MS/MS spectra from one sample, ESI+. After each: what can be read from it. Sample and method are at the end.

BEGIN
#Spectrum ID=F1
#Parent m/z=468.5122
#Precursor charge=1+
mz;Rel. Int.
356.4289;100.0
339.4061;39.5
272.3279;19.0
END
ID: The ion is C31H66NO+. A better scan would help confirm this. Some main peaks are unassigned, so the spectrum may be mixed. tR 69.8 min.

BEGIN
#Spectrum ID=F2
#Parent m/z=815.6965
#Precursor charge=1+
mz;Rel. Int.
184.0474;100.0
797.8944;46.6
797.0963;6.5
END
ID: Tentative composition C47H96N2O6P+. A better scan would help confirm this. tR 69.2 min.

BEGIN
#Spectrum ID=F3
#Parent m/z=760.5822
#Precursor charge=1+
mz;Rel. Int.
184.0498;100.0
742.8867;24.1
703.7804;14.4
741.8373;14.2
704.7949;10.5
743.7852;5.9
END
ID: Tentative composition C42H83NO8P+. Confidence 0.83. tR 69.6 min.

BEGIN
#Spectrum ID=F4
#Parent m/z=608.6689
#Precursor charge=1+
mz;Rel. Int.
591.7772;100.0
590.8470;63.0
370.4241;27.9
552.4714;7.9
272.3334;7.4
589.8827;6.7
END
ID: Likely inorganic or metal-containing ion. A better scan would help confirm this. Confidence 0.78. tR 69.4 min.

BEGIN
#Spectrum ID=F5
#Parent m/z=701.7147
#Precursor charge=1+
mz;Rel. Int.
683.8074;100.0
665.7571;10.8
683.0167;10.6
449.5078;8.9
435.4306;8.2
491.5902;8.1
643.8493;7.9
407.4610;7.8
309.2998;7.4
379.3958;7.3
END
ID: Tentative composition C48H93O2+. Another ion of the same compound would help confirm this. tR 69.0 min.

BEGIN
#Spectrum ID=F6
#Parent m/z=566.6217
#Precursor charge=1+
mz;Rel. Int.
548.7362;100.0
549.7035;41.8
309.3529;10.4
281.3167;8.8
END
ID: The ion is C38H80NO+. A better scan would help confirm this. tR 69.8 min.

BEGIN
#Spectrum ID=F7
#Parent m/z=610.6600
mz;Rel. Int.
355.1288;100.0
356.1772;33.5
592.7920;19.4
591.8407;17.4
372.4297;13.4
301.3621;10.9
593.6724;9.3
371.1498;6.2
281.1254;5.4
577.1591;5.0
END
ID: Likely siloxane background ion. A better scan would help confirm this. Confidence 0.93. tR 68.7 min.

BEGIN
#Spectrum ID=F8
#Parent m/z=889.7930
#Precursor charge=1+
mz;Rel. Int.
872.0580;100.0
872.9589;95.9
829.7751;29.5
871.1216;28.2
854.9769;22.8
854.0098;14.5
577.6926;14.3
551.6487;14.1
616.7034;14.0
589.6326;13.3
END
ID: Tentative composition C55H105N2O6+. Another ion of the same compound would help confirm this. tR 70.5 min.

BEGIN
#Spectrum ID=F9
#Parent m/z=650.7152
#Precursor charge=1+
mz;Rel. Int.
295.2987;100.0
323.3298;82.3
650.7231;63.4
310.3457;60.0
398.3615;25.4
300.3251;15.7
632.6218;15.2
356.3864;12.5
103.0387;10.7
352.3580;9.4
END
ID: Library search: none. Tentative formulas, best first: C44H92NO+ 0.29. By mass alone: 103.0387 C4H7O3+. tR 69.9 min.

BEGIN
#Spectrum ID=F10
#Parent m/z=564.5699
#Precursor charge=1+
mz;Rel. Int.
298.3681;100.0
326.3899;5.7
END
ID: Tentative composition C37H74NO2+. A better scan would help confirm this. Some main peaks are unassigned, so the spectrum may be mixed. tR 68.6 min.

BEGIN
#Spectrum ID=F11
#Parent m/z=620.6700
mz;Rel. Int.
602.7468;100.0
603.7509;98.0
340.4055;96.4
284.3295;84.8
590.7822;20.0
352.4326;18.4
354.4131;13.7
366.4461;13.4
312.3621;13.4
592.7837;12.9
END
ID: Tentative composition C42H86NO+. Another ion of the same compound would help confirm this. tR 69.2 min.

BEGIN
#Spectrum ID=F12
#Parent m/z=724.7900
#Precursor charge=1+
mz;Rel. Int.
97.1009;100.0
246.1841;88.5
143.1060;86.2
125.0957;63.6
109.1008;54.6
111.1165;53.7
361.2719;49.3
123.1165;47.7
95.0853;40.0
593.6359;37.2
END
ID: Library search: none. Formula: undetermined. By mass alone: 123.1165 C9H15+, 111.1165 C8H15+, 109.1008 C8H13+, 97.1009 C7H13+, 95.0853 C7H11+. tR 69.6 min.

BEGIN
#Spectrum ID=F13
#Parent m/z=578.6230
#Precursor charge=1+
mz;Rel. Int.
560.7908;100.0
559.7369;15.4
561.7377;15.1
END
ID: The ion is C39H80NO+. A better scan would help confirm this. tR 68.7 min.

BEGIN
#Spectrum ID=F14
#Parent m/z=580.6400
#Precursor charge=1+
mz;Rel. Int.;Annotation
580.6352;100.0;C39H82NO+ precursor
300.3253;10.2;C19H42NO+
296.3304;5.9;C20H42N+
561.6144;5.9;
324.3615;5.7;C22H46N+
562.6258;5.6;C39H80N+ loss of H2O
325.3649;3.2;
295.3181;2.6;
294.3147;2.6;C20H40N+
352.3928;2.3;C24H50N+
END
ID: Likely formula C39H81NO ([M+H]+, ion C39H82NO+). Confidence 0.72. tR 69.0 min.

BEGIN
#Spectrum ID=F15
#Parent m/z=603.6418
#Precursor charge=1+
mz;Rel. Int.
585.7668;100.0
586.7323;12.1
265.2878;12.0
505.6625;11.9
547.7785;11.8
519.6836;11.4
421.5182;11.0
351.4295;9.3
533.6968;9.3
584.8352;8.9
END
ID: Tentative composition C42H83O+. A better scan would help confirm this. tR 69.0 min.

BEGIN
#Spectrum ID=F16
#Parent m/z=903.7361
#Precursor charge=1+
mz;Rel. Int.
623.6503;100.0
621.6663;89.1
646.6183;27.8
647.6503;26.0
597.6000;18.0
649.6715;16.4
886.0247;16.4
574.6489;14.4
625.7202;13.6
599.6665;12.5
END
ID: Tentative composition C57H100NaO6+. A better scan would help confirm this. tR 70.2 min.

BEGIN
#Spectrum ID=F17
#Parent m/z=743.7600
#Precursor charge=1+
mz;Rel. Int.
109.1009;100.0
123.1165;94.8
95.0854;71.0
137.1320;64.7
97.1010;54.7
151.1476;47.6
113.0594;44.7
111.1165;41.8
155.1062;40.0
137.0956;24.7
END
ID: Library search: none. Tentative formulas, best first: C51H99O2+ 0.77. The first would be C51H98O2 as [M+H]+. Assuming C51H99O2+: assigned ions: 155.1062 C9H15O2+, 151.1476 C11H19+, 137.1320 C10H17+, 137.0956 C9H13O+, 123.1165 C9H15+, 113.0594 C6H9O2+, 111.1165 C8H15+, 109.1009 C8H13+, 97.1010 C7H13+, 95.0854 C7H11+. tR 70.2 min.

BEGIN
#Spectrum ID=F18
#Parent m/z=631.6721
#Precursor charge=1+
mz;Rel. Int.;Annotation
631.6716;100.0;C44H87O+ precursor
109.1009;73.6;C8H13+
123.1164;68.5;C9H15+
95.0853;50.1;C7H11+
97.1010;45.9;C7H13+
151.1475;41.5;C11H19+
137.1320;34.4;C10H17+
111.1165;34.3;C8H15+
165.1633;19.7;C12H21+
99.0802;18.2;C6H11O+
END
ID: Tentative composition C44H87O+. Confidence 0.59. tR 70.1 min.

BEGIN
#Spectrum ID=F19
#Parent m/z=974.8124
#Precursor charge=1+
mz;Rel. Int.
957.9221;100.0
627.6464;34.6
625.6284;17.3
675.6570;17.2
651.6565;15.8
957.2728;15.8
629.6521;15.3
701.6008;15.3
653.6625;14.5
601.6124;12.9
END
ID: Tentative composition C63H108NO6+. tR 70.1 min.

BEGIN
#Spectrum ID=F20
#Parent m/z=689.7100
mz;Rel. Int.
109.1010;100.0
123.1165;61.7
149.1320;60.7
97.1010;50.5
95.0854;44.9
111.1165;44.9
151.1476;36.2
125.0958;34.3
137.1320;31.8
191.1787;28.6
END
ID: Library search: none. Tentative formulas, best first: C47H93O2+ 0.41. By mass alone: 151.1476 C11H19+, 149.1320 C11H17+, 137.1320 C10H17+, 123.1165 C9H15+, 111.1165 C8H15+, 109.1010 C8H13+, 97.1010 C7H13+, 95.0854 C7H11+. tR 69.1 min.

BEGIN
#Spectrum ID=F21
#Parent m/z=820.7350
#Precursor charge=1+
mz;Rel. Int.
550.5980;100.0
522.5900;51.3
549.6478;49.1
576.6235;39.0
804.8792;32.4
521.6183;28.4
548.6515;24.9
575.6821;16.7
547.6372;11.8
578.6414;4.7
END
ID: Tentative composition C51H98NO6+. tR 69.5 min.

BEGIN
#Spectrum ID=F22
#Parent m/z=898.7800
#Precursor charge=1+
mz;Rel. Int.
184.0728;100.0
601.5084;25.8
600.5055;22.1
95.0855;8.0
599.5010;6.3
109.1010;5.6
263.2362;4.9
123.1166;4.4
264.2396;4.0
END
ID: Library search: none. Formula: undetermined. By mass alone: 109.1010 C8H13+, 95.0855 C7H11+. tR 69.3 min.

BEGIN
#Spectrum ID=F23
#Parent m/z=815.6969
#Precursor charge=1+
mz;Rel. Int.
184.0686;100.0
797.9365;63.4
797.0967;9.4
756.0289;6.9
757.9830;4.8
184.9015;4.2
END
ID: Tentative composition C47H96N2O6P+. tR 70.2 min.

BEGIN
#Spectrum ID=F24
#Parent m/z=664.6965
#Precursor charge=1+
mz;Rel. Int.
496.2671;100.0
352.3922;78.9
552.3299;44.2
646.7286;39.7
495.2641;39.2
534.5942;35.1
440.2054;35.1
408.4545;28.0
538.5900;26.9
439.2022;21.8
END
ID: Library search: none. Formula: undetermined. tR 69.0 min.

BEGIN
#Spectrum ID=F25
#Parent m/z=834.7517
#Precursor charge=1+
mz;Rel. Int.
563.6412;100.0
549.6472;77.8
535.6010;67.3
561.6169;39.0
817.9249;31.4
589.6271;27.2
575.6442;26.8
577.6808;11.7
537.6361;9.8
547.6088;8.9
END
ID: Tentative composition C52H100NO6+. tR 70.0 min.

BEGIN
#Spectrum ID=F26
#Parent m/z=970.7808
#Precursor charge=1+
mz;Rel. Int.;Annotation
625.6383;100.0;
953.8397;49.2;
623.6555;19.4;
697.6442;15.0;C47H85O3+
649.6125;9.7;C42H81O4+
651.6595;6.6;C43H87O3+
313.2925;6.3;
627.6390;6.0;C44H83O+
END
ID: Tentative composition C63H104NO6+. A better scan would help confirm this. Confidence 0.79. tR 69.3 min.

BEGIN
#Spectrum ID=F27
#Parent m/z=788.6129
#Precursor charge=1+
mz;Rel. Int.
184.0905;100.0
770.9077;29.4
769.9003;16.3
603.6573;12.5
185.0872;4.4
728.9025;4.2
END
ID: Tentative composition C44H87NO8P+. A better scan would help confirm this. Some main peaks are unassigned, so the spectrum may be mixed. tR 68.6 min.

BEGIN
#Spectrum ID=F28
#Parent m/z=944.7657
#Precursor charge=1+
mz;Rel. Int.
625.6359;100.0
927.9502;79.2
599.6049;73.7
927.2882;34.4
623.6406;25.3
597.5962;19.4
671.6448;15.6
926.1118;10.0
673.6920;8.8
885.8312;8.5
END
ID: Tentative composition C61H102NO6+. tR 69.0 min.

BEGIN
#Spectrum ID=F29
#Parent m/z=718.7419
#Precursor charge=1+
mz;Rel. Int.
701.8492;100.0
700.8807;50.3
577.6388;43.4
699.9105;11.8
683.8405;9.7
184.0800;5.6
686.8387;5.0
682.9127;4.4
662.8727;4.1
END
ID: Tentative composition C48H96NO2+. A better scan would help confirm this. Some main peaks are unassigned, so the spectrum may be mixed. tR 69.1 min.

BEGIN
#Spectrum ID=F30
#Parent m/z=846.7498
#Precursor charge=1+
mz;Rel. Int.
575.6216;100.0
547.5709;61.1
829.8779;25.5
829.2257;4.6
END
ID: Tentative composition C53H100NO6+. A better scan would help confirm this. tR 69.6 min.

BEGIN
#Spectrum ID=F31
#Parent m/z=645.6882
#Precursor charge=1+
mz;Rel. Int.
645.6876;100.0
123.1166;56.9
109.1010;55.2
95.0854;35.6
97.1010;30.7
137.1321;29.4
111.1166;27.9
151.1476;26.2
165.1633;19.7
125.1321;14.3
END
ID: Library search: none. Tentative formulas, best first: C45H89O+ 0.51. The first would be C45H88O as [M+H]+. Assuming C45H89O+: main product ions: 165.1633 C12H21+, 151.1476 C11H19+, 137.1321 C10H17+, 125.1321 C9H17+, 123.1166 C9H15+, 111.1166 C8H15+, 109.1010 C8H13+, 97.1010 C7H13+, 95.0854 C7H11+. tR 70.3 min.

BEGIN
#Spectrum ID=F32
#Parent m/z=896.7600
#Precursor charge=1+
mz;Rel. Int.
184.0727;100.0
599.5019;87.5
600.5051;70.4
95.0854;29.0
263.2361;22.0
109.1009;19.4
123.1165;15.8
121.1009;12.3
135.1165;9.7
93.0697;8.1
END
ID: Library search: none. Formula: undetermined. By mass alone: 135.1165 C10H15+, 123.1165 C9H15+, 121.1009 C9H13+, 109.1009 C8H13+, 95.0854 C7H11+, 93.0697 C7H9+. tR 69.2 min.

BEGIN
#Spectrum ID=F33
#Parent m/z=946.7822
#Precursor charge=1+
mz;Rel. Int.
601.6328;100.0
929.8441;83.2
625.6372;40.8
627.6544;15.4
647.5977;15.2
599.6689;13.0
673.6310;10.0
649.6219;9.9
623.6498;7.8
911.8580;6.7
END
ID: Tentative composition C61H104NO6+. tR 69.5 min.

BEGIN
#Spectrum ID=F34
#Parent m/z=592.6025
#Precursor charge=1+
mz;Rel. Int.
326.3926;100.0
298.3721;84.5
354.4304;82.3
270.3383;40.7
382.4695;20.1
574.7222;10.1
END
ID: Tentative composition C39H78NO2+. A better scan would help confirm this. tR 69.7 min.

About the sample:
Organism or sample type: Homo sapiens
MS platform: LTQ Orbitrap Velos
This injection: method: lipidomics LC-MS/MS, HSST3 column, positive mode; material: primary lung fibroblasts; treatment: mock infection (control); time: 48 h
Study: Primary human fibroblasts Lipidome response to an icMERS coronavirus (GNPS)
